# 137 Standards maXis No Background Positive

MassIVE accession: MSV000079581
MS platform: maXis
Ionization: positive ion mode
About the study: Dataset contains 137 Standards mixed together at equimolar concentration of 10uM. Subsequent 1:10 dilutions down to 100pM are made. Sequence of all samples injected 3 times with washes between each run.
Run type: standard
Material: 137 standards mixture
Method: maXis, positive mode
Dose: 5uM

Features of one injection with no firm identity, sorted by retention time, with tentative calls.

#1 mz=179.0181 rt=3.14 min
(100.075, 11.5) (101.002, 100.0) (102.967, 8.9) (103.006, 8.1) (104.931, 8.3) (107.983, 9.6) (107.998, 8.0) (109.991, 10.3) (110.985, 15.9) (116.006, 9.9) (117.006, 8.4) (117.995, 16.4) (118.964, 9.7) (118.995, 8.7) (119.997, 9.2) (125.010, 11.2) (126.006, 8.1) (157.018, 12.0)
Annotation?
Ion formula probably C4H12NaO2S2+. This ion alone may not settle the call. (p = 0.78).
Peaks:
- 125.010 C3H9OS2+ (CH3NaO lost)
- 101.002 C2H6NaOS+ (C2H6OS lost)

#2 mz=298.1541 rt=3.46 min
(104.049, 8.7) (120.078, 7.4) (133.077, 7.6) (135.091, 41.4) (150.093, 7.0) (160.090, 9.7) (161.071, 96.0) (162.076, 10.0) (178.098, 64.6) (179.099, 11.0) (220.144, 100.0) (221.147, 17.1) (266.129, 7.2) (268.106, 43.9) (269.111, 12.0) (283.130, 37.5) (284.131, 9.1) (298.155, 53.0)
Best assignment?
Likely formula C17H19N3O2 ([M+H]+, ion C17H20N3O2+). (p = 0.80).
Peaks:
- 298.155 C17H20N3O2+ precursor
- 268.106 C15H14N3O2+ (C2H6 lost)
- 266.129 C16H16N3O+ (CH4O lost)
- 178.098 C9H12N3O+
- 161.071 C9H9N2O+
- 135.091 C8H11N2+
- 133.077 C8H9N2+
- 120.078 C3H10N3O2+
- 104.049 C7H6N+
Chance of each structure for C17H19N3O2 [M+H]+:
- COc1ccc2nc(Cc3ncc(C)c(OC)c3C)[nH]c2c1, p=0.44
- C=C1C(C)=C(OC)C(C)=CN1c1nc2ccc(OC)cc2[nH]1, p=0.12
- not listed, p=0.44

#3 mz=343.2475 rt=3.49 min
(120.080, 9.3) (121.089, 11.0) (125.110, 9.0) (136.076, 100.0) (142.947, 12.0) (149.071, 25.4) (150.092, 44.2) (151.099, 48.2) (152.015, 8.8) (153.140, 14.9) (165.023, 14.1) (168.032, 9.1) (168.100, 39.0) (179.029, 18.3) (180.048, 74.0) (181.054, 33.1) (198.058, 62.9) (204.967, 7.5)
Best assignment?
By mass alone: 153.140 C9H17N2+.

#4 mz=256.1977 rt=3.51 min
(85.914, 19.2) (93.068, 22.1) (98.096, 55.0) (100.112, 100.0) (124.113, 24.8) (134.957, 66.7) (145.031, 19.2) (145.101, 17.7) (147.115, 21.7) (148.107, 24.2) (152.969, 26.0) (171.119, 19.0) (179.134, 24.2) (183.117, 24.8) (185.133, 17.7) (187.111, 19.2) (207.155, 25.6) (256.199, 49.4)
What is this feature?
By mass alone: 148.107 C5H14N3O2+, 100.112 C6H14N+.

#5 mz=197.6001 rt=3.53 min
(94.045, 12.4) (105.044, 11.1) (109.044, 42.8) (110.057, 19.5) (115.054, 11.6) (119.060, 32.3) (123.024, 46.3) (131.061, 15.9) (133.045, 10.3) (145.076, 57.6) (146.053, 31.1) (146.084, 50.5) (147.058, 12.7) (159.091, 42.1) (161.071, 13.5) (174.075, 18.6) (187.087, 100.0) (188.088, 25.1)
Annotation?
Not annotated.

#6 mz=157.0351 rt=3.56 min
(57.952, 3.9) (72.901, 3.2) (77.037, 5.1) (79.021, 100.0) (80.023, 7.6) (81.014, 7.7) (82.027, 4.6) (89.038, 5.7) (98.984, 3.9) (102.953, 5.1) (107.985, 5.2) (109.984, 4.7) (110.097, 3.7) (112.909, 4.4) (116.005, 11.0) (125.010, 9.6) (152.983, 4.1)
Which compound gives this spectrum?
Ion formula probably C4H13O2S2+. The call may need more than this one scan. (p = 0.74).
Peaks:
- 125.010 C3H9OS2+ (CH4O lost)
- 79.021 C2H7OS+ (C2H6OS lost)

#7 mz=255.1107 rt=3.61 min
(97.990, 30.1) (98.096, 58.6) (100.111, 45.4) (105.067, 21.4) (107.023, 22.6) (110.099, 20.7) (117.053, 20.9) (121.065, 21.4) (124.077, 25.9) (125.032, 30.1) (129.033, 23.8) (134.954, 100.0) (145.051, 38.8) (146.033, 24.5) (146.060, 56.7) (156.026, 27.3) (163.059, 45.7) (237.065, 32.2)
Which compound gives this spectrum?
Composition C13H16N2NaO2+; not identified further. This ion alone may not settle the call.

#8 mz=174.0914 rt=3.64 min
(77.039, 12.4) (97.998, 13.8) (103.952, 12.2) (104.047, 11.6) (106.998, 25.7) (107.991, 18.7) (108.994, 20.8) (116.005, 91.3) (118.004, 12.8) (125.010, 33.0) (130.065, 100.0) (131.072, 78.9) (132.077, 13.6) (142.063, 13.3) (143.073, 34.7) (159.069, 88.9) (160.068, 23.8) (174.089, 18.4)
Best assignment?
Composition C11H12NO+; not identified further.
